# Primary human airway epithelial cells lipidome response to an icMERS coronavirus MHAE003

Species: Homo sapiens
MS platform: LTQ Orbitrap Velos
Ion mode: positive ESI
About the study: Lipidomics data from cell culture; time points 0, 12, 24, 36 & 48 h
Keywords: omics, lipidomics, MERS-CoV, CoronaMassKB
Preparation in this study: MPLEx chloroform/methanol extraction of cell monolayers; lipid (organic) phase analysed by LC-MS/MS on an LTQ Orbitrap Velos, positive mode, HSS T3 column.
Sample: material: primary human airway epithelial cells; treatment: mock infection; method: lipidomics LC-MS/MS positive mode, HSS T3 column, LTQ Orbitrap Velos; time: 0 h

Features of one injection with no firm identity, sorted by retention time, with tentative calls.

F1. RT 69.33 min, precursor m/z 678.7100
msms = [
    (184.0728, 187),
    (321.3163, 69),
    (323.3306, 2298, "C22H43O+"),
    (352.3927, 72),
    (354.3727, 733, "C23H48NO+"),
    (356.3891, 113, "C23H50NO+"),
    (660.7011, 752, "C45H90NO+"),
    (678.7113, 9999, "C45H92NO2+ precursor")
]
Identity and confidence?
Ion formula probably C45H92NO2+.

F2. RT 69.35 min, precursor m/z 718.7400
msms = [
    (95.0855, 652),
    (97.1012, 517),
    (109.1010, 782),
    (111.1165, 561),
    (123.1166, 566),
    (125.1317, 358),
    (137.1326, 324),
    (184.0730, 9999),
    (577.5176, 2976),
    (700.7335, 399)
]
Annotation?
By mass alone: 123.1166 C9H15+, 111.1165 C8H15+, 109.1010 C8H13+, 97.1012 C7H13+, 95.0855 C7H11+.

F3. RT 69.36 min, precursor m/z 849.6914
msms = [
    (95.0856, 215, "C7H11+"),
    (121.1011, 163, "C9H13+"),
    (545.4551, 219),
    (547.4719, 889),
    (567.4380, 382),
    (569.4535, 1103),
    (573.4867, 1055),
    (575.4995, 179, "C35H68NaO4+"),
    (595.4692, 1378),
    (597.4836, 147, "C37H66NaO4+"),
    (601.5190, 167),
    (621.4855, 137, "C39H66NaO4+"),
    (623.5009, 251),
    (849.6934, 9999, "C53H94NaO6+ precursor")
]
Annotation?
Ion formula probably C53H94NaO6+.

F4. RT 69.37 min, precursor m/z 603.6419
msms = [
    (93.0700, 1882, "C7H9+"),
    (95.0856, 9999, "C7H11+"),
    (97.1013, 5751, "C7H13+"),
    (107.0856, 2203, "C8H11+"),
    (109.1013, 8417, "C8H13+"),
    (111.1169, 2783, "C8H15+"),
    (121.1012, 4096, "C9H13+"),
    (123.1169, 5507, "C9H15+"),
    (135.1169, 4140, "C10H15+"),
    (137.1325, 2729, "C10H17+"),
    (149.1326, 1656, "C11H17+"),
    (165.1637, 1319, "C12H21+"),
    (265.2532, 1001, "C18H33O+"),
    (603.6502, 2301, "C42H83O+ precursor")
]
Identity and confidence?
Ion formula probably C42H83O+. A better scan would help confirm this.

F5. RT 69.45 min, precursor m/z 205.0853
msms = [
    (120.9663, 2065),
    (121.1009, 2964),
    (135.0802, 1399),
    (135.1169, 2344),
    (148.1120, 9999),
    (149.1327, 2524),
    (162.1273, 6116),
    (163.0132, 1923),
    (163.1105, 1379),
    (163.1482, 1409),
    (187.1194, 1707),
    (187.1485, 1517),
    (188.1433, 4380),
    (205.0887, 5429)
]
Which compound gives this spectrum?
Ion formula probably C12H13O3+. The call may need more than this one scan.

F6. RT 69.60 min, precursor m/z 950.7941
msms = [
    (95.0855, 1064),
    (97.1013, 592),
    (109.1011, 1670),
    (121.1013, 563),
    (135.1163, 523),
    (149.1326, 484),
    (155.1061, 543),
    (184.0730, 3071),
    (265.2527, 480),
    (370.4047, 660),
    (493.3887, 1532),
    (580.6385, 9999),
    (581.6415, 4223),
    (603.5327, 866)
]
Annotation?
By mass alone: 135.1163 C10H15+, 121.1013 C9H13+, 109.1011 C8H13+, 97.1013 C7H13+, 95.0855 C7H11+.

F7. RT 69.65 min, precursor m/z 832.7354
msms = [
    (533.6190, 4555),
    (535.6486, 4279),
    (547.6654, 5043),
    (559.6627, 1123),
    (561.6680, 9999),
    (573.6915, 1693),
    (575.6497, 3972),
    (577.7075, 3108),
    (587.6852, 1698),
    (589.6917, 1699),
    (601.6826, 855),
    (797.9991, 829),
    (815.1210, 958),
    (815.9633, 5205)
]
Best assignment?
Ion formula probably C52H98NO6+.

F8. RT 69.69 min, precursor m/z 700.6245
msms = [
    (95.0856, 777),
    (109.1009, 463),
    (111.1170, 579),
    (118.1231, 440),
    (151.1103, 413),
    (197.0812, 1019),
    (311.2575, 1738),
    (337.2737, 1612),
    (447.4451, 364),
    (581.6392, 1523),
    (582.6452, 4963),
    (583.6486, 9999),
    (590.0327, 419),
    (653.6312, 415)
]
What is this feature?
By mass alone: 111.1170 C8H15+, 95.0856 C7H11+.

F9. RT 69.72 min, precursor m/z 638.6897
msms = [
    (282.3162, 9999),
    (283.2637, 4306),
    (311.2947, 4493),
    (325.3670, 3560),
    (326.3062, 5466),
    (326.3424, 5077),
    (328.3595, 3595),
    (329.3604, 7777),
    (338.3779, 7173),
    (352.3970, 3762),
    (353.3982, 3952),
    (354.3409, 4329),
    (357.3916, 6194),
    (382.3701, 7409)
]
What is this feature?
No confident match or formula.

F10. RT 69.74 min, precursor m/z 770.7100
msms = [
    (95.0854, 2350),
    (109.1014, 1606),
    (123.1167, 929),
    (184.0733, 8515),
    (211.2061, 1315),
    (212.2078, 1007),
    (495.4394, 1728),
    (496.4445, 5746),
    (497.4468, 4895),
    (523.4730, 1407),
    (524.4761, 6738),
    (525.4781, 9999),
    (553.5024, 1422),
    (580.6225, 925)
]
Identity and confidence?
By mass alone: 123.1167 C9H15+, 109.1014 C8H13+, 95.0854 C7H11+.

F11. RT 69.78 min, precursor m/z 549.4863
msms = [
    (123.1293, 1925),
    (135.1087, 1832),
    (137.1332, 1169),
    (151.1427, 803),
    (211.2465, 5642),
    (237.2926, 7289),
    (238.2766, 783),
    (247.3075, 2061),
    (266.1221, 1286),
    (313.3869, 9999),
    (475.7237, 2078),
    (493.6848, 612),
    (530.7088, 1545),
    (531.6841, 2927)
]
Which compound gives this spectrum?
The ion is C35H65O4+. A better scan would help confirm this.

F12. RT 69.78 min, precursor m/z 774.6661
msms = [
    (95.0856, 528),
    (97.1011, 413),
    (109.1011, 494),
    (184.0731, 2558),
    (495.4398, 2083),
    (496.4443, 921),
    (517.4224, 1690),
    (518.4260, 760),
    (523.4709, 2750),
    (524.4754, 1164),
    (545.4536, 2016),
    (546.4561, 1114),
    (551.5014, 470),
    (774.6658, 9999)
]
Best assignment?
By mass alone: 109.1011 C8H13+, 97.1011 C7H13+, 95.0856 C7H11+.

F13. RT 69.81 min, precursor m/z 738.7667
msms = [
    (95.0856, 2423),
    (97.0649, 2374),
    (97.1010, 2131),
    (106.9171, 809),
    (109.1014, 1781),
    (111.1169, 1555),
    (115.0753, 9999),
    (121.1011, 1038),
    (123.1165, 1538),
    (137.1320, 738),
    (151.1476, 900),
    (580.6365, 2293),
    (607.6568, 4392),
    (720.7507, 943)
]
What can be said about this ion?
By mass alone: 151.1476 C11H19+, 137.1320 C10H17+, 123.1165 C9H15+, 121.1011 C9H13+, 111.1169 C8H15+, 109.1014 C8H13+, 97.1010 C7H13+, 95.0856 C7H11+.

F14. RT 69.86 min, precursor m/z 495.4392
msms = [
    (95.0856, 5580, "C7H11+"),
    (97.1012, 1354, "C7H13+"),
    (109.1012, 4255, "C8H13+"),
    (111.1168, 898, "C8H15+"),
    (123.1168, 1885, "C9H15+"),
    (137.1323, 779, "C10H17+"),
    (151.1480, 201),
    (165.1636, 325, "C12H21+"),
    (183.1741, 1326, "C12H23O+"),
    (193.1944, 289, "C14H25+"),
    (211.2052, 2010, "C14H27O+"),
    (239.2364, 707, "C16H31O+"),
    (439.2011, 188),
    (495.4403, 9999, "C31H59O4+ precursor")
]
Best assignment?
Ion formula probably C31H59O4+.

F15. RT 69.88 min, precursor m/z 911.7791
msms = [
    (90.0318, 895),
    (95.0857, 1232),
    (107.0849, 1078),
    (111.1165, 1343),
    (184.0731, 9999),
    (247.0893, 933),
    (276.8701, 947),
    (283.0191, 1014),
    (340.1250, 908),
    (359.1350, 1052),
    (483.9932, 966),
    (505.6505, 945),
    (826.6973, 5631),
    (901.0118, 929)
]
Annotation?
By mass alone: 111.1165 C8H15+, 107.0849 C8H11+, 95.0857 C7H11+.

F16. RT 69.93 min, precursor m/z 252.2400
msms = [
    (96.0808, 395),
    (98.0965, 536, "C6H12N+"),
    (138.1278, 465, "C9H16N+"),
    (140.1433, 9999, "C9H18N+"),
    (153.1385, 4406, "C9H17N2+"),
    (180.1744, 598, "C12H22N+"),
    (195.1852, 1589, "C12H23N2+")
]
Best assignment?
Likely formula C15H29N3 ([M+H]+, ion C15H30N3+).

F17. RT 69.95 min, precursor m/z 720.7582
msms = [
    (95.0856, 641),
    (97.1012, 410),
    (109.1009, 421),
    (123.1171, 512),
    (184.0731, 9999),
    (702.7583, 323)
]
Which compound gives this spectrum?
By mass alone: 123.1171 C9H15+, 95.0856 C7H11+.

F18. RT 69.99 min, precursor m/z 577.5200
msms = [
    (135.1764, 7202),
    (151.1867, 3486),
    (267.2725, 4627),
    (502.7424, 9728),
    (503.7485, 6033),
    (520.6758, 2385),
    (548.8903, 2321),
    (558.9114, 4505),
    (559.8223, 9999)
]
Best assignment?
Likely inorganic or metal-containing ion.

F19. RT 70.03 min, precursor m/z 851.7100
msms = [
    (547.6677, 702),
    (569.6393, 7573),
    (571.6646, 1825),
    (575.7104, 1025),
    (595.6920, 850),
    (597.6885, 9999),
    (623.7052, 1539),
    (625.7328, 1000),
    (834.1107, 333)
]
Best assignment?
The ion is C53H96NaO6+. A better scan would help confirm this.

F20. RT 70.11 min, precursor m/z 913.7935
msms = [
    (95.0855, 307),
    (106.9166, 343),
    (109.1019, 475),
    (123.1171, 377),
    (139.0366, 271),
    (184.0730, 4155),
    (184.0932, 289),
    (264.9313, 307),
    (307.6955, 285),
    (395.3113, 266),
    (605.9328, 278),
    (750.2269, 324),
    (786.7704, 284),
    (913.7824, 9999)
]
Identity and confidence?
By mass alone: 123.1171 C9H15+, 109.1019 C8H13+, 95.0855 C7H11+.

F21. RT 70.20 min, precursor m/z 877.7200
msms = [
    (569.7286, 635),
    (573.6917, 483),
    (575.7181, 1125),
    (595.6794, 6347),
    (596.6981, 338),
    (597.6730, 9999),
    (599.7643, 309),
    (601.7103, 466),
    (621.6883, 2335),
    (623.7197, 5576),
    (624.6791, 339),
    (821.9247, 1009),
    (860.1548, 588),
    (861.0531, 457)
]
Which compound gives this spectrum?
The ion is C55H98NaO6+. A better scan would help confirm this.

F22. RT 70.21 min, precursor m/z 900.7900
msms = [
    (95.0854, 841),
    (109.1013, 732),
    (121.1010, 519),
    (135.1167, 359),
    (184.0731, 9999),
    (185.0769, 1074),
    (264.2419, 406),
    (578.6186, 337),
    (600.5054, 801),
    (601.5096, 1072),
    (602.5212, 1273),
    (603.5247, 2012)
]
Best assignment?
By mass alone: 121.1010 C9H13+, 109.1013 C8H13+, 95.0854 C7H11+.

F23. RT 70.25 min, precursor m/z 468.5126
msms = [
    (282.3155, 871, "C19H40N+"),
    (338.3780, 7524, "C23H48N+"),
    (340.3934, 3740, "C23H50N+"),
    (356.3885, 9999, "C23H50NO+"),
    (412.4510, 937, "C27H58NO+"),
    (468.5134, 986, "C31H66NO+ precursor")
]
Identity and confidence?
Ion formula probably C31H66NO+.

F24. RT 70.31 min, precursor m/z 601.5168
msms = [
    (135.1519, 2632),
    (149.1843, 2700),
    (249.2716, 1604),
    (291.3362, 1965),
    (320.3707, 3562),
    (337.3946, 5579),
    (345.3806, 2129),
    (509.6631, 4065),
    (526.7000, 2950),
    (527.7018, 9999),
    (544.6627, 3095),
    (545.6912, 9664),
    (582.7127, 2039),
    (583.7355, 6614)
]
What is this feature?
Ion formula probably C39H69O4+. A better scan would help confirm this.

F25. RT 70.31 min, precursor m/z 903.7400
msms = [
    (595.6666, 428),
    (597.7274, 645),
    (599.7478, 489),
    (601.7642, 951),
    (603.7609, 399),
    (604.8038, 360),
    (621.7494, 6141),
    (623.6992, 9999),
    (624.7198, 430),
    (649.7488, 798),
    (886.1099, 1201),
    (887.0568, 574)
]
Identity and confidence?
The ion is C57H100NaO6+. A better scan would help confirm this.

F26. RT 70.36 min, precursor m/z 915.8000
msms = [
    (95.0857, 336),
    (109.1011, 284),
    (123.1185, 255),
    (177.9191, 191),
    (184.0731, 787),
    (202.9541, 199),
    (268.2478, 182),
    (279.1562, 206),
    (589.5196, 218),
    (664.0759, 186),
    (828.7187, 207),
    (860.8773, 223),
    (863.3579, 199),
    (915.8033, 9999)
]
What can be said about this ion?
By mass alone: 109.1011 C8H13+, 95.0857 C7H11+.

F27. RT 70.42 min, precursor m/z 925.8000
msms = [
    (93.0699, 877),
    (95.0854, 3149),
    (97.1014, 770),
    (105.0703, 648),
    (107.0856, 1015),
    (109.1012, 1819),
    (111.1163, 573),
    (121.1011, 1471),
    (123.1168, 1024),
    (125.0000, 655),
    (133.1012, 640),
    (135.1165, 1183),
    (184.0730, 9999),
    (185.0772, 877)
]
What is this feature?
By mass alone: 135.1165 C10H15+, 133.1012 C10H13+, 123.1168 C9H15+, 121.1011 C9H13+, 111.1163 C8H15+, 109.1012 C8H13+, 107.0856 C8H11+, 105.0703 C8H9+, 97.1014 C7H13+, 95.0854 C7H11+, 93.0699 C7H9+.

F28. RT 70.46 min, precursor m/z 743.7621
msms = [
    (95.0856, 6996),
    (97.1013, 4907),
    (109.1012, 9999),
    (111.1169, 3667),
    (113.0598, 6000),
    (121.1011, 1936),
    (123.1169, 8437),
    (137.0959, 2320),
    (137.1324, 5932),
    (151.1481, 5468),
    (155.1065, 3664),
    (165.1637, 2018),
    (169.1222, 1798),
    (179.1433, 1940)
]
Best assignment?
Tentative formulas, best first: C51H99O2+ 0.77. Top candidate: [M+H]+ of C51H98O2. Assuming C51H99O2+: fragments: 179.1433 C12H19O+, 169.1222 C10H17O2+, 165.1637 C12H21+, 155.1065 C9H15O2+, 151.1481 C11H19+, 137.1324 C10H17+, 137.0959 C9H13O+, 123.1169 C9H15+, 121.1011 C9H13+, 113.0598 C6H9O2+, 111.1169 C8H15+, 109.1012 C8H13+, 97.1013 C7H13+, 95.0856 C7H11+.

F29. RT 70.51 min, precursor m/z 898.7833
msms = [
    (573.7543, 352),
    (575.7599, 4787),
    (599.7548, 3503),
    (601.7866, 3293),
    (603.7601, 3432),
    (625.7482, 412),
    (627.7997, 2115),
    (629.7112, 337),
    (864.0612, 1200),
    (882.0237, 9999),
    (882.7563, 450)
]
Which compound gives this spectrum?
Ion formula probably C57H104NO6+. Much of the strong signal is not assigned to this ion.
